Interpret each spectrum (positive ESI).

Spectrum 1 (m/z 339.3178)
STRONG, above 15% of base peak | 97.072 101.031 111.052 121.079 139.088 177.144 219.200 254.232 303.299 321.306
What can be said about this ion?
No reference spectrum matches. No formula scored well. Mass differences fit H2O to 321.306. Elutes at 7.5 min.

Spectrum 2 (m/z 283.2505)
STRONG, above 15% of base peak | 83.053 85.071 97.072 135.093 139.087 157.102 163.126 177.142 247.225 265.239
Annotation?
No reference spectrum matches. No formula scored well. Mass differences fit H2O to 265.239. By mass alone: 139.087 C7H11N2O+. Elutes at 7.5 min.

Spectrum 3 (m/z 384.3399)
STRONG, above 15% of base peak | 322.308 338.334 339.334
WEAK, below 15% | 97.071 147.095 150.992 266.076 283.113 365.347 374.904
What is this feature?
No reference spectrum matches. No formula scored well. Mass differences fit CH2O2 to 338.334. Elutes at 7.6 min.

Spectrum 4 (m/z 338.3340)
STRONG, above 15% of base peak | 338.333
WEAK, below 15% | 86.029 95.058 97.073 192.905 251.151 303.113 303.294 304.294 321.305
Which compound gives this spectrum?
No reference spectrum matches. No formula scored well. Mass differences fit NH3 to 321.305. Elutes at 7.6 min.

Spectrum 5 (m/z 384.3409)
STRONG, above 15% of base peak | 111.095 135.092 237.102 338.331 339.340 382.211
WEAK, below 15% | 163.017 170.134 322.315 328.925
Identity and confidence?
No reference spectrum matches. No formula scored well. By mass alone: 135.092 C8H11N2+. Elutes at 7.6 min.

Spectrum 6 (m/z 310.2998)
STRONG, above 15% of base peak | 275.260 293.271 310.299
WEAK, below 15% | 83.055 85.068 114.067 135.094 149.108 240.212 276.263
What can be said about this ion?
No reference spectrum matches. No formula scored well. Mass differences fit NH3 to 293.271, H2O + NH3 to 275.260. Elutes at 7.7 min.

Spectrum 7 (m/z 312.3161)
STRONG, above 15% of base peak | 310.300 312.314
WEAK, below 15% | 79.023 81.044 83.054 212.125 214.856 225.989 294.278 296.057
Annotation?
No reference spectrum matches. No formula scored well. Elutes at 7.7 min.

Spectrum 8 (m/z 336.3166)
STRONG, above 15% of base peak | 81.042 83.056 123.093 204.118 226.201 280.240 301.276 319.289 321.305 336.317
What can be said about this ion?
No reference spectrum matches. No formula scored well. Mass differences fit NH3 to 319.289. Elutes at 7.8 min.

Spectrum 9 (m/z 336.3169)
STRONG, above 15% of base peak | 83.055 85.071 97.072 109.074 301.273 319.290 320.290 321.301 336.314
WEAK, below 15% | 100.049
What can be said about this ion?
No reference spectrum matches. No formula scored well. Elutes at 7.8 min.

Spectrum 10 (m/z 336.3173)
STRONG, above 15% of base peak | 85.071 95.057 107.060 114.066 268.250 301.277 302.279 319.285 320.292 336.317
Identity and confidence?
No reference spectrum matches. No formula scored well. Mass differences fit H2O + NH3 to 301.277. By mass alone: 114.066 C4H8N3O+, 107.060 C6H7N2+. Elutes at 7.8 min.

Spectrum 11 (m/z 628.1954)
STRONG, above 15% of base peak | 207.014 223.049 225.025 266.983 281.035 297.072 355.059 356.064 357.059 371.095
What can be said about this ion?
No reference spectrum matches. Tentative formulas, best first: C30H36ClNNaO10+ 0.09. Elutes at 8.0 min.

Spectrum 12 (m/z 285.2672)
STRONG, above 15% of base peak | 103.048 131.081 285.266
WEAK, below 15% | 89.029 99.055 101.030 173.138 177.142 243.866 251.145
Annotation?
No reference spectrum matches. No formula scored well. Elutes at 8.0 min.

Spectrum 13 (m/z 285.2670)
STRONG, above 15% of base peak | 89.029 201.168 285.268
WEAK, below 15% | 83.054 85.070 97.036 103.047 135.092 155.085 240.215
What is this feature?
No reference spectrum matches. No formula scored well. Elutes at 8.0 min.

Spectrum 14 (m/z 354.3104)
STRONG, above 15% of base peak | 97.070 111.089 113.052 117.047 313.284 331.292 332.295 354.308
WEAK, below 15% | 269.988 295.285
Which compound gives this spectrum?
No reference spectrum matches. No formula scored well. Elutes at 8.0 min.

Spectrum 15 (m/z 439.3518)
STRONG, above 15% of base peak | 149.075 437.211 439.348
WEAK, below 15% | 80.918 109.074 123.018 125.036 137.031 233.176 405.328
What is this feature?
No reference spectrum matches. No formula scored well. By mass alone: 123.018 C5H3N2O2+. Elutes at 8.0 min.

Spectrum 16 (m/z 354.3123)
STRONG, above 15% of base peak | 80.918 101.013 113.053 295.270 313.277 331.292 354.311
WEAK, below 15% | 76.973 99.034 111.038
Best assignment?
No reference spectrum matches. No formula scored well. Elutes at 8.0 min.

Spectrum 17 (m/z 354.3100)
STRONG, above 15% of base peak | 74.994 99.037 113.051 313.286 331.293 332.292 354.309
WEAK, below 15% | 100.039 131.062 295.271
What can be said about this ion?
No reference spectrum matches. No formula scored well. By mass alone: 100.039 C4H6NO2+. Elutes at 8.1 min.

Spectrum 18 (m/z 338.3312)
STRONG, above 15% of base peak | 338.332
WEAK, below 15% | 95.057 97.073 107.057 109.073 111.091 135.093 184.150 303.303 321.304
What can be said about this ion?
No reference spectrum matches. No formula scored well. Mass differences fit NH3 to 321.304. By mass alone: 111.091 C6H11N2+. Elutes at 8.2 min.

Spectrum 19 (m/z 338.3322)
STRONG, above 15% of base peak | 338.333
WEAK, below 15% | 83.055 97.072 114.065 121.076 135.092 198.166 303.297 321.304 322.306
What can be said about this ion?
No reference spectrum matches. No formula scored well. Mass differences fit NH3 to 321.304. By mass alone: 135.092 C8H11N2+, 121.076 C7H9N2+. Elutes at 8.2 min.

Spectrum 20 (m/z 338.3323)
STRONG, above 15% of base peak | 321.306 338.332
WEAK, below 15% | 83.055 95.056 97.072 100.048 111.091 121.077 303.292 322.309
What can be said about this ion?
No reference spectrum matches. No formula scored well. Mass differences fit H2O + NH3 to 303.292. By mass alone: 121.077 C7H9N2+. Elutes at 8.2 min.

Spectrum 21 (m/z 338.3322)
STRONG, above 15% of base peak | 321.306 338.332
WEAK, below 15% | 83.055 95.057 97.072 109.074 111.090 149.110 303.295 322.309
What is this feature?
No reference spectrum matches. No formula scored well. Elutes at 8.2 min.

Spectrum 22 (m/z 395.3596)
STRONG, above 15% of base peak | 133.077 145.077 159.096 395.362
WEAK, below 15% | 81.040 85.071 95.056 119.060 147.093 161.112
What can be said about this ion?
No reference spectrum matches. No formula scored well. By mass alone: 119.060 C7H7N2+. Elutes at 8.2 min.

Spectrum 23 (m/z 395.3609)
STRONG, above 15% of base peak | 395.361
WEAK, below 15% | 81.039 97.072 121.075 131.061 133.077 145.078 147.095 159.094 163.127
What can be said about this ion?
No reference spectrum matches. No formula scored well. By mass alone: 121.075 C7H9N2+. Elutes at 8.2 min.

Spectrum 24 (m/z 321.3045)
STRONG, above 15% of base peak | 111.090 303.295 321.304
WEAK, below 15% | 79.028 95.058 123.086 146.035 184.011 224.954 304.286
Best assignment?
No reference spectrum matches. No formula scored well. Elutes at 8.2 min.

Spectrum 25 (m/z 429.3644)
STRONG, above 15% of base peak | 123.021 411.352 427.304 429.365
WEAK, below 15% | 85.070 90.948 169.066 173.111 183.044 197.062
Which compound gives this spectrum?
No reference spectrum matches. No formula scored well. Mass differences fit H2O to 411.352. Elutes at 8.4 min.

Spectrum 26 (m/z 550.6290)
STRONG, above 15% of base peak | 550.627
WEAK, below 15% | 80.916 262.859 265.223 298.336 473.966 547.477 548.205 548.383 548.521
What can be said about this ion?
Best ion formula, uncertain: C38H80N+. A better scan would help confirm this. Elutes at 8.5 min.

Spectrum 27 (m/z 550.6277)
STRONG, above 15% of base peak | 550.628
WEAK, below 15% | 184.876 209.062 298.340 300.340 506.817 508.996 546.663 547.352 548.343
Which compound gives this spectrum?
Best ion formula, uncertain: C38H80N+. A better scan would help confirm this. Elutes at 8.6 min.

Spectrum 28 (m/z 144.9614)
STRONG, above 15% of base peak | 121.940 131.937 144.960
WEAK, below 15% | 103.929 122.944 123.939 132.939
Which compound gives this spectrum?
Likely inorganic or metal-containing ion. Confidence 0.80. Elutes at 8.7 min.

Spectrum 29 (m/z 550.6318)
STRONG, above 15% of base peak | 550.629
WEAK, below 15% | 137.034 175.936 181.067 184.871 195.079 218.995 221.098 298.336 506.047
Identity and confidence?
Best ion formula, uncertain: C38H80N+. A better scan would help confirm this. Elutes at 8.7 min.

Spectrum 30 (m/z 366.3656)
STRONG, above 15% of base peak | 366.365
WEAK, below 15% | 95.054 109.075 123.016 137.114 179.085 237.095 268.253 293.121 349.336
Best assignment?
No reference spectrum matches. No formula scored well. Mass differences fit NH3 to 349.336. By mass alone: 109.075 C6H9N2+. Elutes at 8.8 min.

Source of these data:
MS platform: maXis
Run type: blank
Project: 20200205 FecalKit LCMS Evaluation
Keywords: fecal, swabs
